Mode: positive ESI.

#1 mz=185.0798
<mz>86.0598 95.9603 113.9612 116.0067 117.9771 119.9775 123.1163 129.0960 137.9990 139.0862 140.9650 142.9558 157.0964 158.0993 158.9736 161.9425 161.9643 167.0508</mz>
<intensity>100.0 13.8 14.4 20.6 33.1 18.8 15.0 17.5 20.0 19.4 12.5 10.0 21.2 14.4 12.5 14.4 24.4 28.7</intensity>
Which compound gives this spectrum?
No formula scored well. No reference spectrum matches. Retention 0.5 min.

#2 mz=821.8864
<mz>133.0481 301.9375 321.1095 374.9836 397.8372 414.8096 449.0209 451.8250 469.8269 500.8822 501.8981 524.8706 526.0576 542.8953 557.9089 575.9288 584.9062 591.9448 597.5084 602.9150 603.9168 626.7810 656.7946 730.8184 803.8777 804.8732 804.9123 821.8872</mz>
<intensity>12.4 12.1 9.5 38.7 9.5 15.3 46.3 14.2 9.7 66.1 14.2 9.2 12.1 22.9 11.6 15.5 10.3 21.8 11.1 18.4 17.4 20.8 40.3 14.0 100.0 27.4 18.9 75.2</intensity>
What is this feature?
Mass differences fit H2O to 803.8777, C3H9NO2 to 730.8184. No formula scored well. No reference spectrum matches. Retention 1.5 min.

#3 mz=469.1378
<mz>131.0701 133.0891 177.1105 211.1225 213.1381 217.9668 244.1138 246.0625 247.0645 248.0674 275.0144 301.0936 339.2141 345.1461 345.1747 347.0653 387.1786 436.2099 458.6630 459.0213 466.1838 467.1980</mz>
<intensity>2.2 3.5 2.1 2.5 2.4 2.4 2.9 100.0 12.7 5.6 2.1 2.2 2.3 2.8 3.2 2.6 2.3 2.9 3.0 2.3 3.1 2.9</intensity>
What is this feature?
Likely phenazine-1-carboxamide, NC(=O)c1cccc2nc3ccccc3nc12 (C13H9N3O, [2M+Na]+). This ion alone may not settle the call. (p = 0.87). Retention 3.7 min.
Peak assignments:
m/z 246.0625 C13H9N3NaO+

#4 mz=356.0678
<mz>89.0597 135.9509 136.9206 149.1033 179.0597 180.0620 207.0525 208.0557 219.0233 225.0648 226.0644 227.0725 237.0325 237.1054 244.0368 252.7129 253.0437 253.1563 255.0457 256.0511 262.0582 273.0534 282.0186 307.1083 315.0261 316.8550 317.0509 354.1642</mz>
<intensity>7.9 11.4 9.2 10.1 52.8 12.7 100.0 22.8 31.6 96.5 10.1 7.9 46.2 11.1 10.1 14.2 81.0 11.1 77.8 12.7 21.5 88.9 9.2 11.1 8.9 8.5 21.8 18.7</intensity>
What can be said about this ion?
Ion formula probably C17H14N3O4S+. (p = 0.61). Retention 4.1 min.
Possible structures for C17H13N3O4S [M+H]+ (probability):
O=C(O)CNC(=O)CSC(=O)c1cccc2nc3ccccc3nc12 (in silico): 20%
something else: 80%
Peak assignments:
m/z 179.0597 C12H7N2+ (loss of C5H7NO4S)
m/z 207.0525 C10H9NO4+•
m/z 225.0648 C13H9N2O2+ (loss of C4H5NO2S)
m/z 237.0325 C10H9N2O3S+ (loss of C7H5NO)
m/z 253.0437 C14H9N2OS+ (loss of C3H5NO3)

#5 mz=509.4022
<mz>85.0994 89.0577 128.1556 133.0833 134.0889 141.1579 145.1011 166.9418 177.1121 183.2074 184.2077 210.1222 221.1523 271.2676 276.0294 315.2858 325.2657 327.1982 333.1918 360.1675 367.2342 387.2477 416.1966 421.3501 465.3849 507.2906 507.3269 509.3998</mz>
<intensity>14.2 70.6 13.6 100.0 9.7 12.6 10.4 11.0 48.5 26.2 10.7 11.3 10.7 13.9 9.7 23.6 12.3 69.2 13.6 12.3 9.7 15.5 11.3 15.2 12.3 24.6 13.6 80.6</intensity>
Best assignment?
Small ions: 145.1011 C11H13+. No formula scored well. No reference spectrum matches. Retention 6.7 min.

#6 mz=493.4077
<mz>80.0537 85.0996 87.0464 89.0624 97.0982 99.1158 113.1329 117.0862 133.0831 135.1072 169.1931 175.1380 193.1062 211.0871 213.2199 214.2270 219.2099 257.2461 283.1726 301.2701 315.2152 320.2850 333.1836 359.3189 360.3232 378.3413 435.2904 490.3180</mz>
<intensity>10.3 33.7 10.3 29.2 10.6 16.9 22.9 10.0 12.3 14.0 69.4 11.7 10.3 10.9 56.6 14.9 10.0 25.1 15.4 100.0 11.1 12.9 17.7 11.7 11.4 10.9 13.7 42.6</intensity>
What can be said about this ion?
Ion formula probably C27H57O7+. A better scan would help confirm this. Some main peaks are unassigned, so the spectrum may be mixed. Retention 7.4 min.

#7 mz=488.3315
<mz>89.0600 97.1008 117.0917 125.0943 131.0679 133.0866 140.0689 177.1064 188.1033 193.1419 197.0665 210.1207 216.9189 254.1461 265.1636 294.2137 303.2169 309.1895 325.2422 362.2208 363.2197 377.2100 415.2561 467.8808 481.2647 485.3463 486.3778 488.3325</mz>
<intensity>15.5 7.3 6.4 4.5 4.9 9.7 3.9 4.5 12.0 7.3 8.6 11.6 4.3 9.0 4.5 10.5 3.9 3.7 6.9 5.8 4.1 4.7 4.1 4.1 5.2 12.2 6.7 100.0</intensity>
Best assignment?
Small ions: 133.0866 C6H13O3+, 117.0917 C6H13O2+, 97.1008 C7H13+, 89.0600 C4H9O2+. Often a marker: 133.0866 (polyethylene glycol unit), 89.0600 (polyethylene glycol unit); isomers are possible. No formula scored well. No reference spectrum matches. Retention 7.7 min.

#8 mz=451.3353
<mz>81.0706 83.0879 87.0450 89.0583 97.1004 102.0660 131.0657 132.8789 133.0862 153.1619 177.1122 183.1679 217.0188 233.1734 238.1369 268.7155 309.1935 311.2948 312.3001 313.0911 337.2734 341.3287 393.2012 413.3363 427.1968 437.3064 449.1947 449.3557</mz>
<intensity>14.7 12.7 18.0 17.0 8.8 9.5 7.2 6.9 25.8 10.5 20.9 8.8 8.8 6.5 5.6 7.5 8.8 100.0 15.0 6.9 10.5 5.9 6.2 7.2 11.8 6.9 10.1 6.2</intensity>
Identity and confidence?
Small ions: 133.0862 C6H13O3+, 97.1004 C7H13+, 81.0706 C6H9+. Often a marker: 133.0862 (polyethylene glycol unit); isomers are possible. No formula scored well. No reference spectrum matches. Retention 7.9 min.

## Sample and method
Organism: Homo sapiens
Instrument: maXis impact HD
Preparation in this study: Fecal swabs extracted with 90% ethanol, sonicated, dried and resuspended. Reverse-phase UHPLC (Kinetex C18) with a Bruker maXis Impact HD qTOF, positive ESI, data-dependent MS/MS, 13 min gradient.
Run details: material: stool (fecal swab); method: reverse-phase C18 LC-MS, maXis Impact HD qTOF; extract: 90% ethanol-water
Data set: American Gut Phase 1 - Metabolomics
